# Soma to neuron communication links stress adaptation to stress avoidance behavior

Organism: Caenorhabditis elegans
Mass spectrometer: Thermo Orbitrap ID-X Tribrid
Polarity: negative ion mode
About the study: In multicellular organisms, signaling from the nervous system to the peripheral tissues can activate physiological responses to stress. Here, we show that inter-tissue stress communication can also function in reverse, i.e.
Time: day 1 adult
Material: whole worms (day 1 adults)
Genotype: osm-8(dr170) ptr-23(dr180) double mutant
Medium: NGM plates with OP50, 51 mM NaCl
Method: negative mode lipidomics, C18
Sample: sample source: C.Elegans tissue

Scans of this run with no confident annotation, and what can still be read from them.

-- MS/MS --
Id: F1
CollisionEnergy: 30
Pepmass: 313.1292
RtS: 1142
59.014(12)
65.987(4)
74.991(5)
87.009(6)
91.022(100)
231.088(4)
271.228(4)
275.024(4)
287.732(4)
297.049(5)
Tentative composition C15H21O7-. Another ion of the same compound would help confirm this. Much of the strong signal is not assigned to this ion. The spectrum may be mixed.

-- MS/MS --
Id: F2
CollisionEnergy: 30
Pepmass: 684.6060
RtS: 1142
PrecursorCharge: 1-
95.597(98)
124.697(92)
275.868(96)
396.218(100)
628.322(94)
Tentative composition C42H83ClNO3-. Another ion of the same compound would help confirm this. Much of the strong signal is not assigned to this ion.

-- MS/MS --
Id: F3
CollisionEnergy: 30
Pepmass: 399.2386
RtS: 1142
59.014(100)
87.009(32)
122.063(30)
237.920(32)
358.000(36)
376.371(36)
Tentative composition C21H35O7-. Much of the strong signal is not assigned to this ion. The spectrum may be mixed.

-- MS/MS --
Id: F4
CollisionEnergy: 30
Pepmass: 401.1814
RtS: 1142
59.014(100) C2H3O2-
59.733(21)
87.045(20) C4H7O2-
156.239(21)
277.661(25)
387.736(25)
The ion is C19H29O9-. Confidence 0.90. The spectrum may be mixed.

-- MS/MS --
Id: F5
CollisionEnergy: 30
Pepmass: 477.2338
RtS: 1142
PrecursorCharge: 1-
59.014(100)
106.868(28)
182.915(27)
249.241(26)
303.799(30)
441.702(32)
Tentative composition C22H37O11-. A better scan would help confirm this.

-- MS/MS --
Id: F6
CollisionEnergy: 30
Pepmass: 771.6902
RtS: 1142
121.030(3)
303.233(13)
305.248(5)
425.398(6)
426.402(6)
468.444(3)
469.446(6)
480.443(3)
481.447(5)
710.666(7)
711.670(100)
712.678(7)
The ion is C46H92NO7-. The selected precursor is its M+1 isotope peak.

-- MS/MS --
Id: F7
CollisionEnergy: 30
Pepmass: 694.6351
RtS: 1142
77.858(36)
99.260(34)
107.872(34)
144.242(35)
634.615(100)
The ion is C43H84NO5-. A better scan would help confirm this. Much of the strong signal is not assigned to this ion.

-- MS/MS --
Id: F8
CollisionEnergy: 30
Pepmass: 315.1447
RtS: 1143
59.014(100) C2H3O2-
87.009(19) C3H3O3-
91.022(22)
235.179(14)
253.011(15)
315.145(33) precursor
Tentative composition C15H23O7-. Confidence 0.64.

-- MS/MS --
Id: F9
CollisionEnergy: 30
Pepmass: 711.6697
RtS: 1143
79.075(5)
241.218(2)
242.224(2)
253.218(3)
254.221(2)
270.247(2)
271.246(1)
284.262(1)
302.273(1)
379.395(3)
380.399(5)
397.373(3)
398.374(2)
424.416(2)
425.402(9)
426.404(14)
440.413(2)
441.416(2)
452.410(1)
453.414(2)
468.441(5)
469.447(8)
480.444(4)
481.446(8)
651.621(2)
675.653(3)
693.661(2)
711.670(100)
The ion is C44H88NO5-. The selected precursor is its M+1 isotope peak.

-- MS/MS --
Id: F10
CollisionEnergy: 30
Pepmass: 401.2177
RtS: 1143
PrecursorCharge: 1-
59.014(100) C2H3O2-
66.229(21)
81.330(18)
The ion is C20H33O8-. A better scan would help confirm this. Confidence 0.94. The spectrum may be mixed.

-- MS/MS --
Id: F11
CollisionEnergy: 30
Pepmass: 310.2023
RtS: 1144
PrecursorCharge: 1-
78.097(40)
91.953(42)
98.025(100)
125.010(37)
Tentative composition C17H28NO4-. A better scan would help confirm this. Much of the strong signal is not assigned to this ion.

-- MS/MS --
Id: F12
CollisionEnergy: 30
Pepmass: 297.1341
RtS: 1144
54.968(74)
215.093(100) C10H15O5- (loss of C5H6O)
The ion is C15H21O6-. A better scan would help confirm this. Confidence 0.90. The spectrum may be mixed.

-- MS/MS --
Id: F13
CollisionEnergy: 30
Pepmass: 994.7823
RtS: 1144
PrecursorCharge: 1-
267.234(13) C17H31O2-
269.248(12)
279.233(33) C18H31O2-
280.238(5)
281.249(100) C18H33O2-
281.286(8) C19H37O-
282.254(6)
295.264(53) C19H35O2-
296.269(4)
710.669(15)
947.724(5)
994.784(67) precursor
Tentative composition C58H109NO9P-. Confidence 0.64.
Candidates for C58H110NO9P [M-H]-, with the chance of each: 11% CCCCCCCC=CCCCCCCCC(=O)OCC(COP(=O)(O)OCCNC(=O)CCCCCCCCCCCCCCCCC)OC(=O)CCCCCCCC=CCCCCCCCC (in silico) | 4% CCCCCCCC=CCCCCCCCC(=O)OC(COC(=O)CCCCCCCC=CCCCCCCCC)COP(=O)(O)OCCNC(=O)CCCCCCCCCCCCCCCCC (in silico) | 85% not listed

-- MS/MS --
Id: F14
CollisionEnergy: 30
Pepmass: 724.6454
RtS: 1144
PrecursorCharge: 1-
113.232(17)
664.624(100) C42H82NO4- (loss of C2H4O2)
The ion is C44H86NO6-. A better scan would help confirm this. Confidence 0.96.

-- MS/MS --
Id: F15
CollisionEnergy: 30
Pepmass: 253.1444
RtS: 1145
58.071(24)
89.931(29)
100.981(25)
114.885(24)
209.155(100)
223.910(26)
Ion C14H21O4-, likely [M-H]- of C14H22O4; structure open. The spectrum may be mixed.

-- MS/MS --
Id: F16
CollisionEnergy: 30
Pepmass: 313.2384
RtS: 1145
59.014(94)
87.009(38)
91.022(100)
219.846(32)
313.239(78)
Tentative composition C18H33O4-. The spectrum may be mixed.

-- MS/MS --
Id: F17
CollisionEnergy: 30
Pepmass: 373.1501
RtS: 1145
57.035(25) C3H5O-
59.014(100) C2H3O2-
61.988(29)
87.009(34) C3H3O3-
97.066(29) C6H9O-
141.017(33)
194.137(24)
228.844(21)
318.922(22)
Tentative composition C17H25O9-. A better scan would help confirm this. Confidence 0.86. The spectrum may be mixed.

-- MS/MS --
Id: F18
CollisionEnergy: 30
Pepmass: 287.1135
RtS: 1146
51.965(2)
59.014(100) C2H3O2-
85.022(3)
99.045(3)
147.998(3)
185.963(6)
203.974(11)
227.973(16)
228.980(3)
287.116(5) precursor
Tentative composition C13H19O7-. The call may need more than this one scan. Confidence 0.74. The spectrum may be mixed.

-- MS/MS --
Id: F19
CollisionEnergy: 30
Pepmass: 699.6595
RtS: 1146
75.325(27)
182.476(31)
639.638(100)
Likely inorganic or metal-containing ion. A better scan would help confirm this. Confidence 0.78. The spectrum may be mixed.
